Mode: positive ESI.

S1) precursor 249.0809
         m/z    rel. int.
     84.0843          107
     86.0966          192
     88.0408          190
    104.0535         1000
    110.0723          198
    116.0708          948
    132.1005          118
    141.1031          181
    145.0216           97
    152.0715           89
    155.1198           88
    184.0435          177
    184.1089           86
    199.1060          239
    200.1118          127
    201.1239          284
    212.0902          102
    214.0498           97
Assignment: No confident match or formula. Retention time: 92 s.

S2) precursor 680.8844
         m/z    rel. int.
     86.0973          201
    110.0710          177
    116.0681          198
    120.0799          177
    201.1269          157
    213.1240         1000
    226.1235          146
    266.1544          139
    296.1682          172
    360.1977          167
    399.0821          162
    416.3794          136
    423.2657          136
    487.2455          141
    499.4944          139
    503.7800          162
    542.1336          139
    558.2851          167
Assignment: By mass alone: 110.0710 C5H8N3+, 86.0973 C5H12N+. Retention time: 176 s.

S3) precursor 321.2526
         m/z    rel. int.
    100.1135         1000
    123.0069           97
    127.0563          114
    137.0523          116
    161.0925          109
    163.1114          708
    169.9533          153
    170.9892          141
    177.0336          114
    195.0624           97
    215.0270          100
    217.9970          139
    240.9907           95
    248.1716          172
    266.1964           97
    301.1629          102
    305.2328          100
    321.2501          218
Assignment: Ion formula probably C19H33N2O2+. May be an in-source fragment. Retention time: 245 s.

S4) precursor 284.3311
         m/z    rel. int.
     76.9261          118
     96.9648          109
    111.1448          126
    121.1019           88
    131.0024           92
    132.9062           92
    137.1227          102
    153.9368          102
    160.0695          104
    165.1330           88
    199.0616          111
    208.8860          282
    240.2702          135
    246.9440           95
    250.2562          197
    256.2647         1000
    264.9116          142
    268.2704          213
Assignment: Ion formula probably C19H42N+. Much of the strong signal is not assigned to this ion. Retention time: 329 s.

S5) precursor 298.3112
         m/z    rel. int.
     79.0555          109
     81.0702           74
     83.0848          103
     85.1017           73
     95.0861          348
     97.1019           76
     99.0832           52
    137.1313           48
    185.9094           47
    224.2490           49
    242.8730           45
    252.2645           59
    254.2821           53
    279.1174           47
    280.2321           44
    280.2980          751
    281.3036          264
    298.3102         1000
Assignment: Ion formula C19H40NO+; adduct and structure open. Retention time: 369 s.

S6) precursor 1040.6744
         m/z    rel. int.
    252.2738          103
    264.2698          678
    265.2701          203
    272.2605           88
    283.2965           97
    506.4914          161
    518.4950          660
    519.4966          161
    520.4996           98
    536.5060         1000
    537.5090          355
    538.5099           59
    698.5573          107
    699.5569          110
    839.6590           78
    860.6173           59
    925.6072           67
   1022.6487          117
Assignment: Ion formula probably C52H98NO19+. Retention time: 405 s.

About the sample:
Organism: Bacteroides fragilis
Mass spectrometer: maXis
Strain: Bacteroides fragilis CL03T12C07
Material: bacterial culture
Method: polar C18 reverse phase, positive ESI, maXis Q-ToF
Medium: fecal culture medium with bile salts
Extract: methanol
Time: 72 h anaerobic incubation
Title: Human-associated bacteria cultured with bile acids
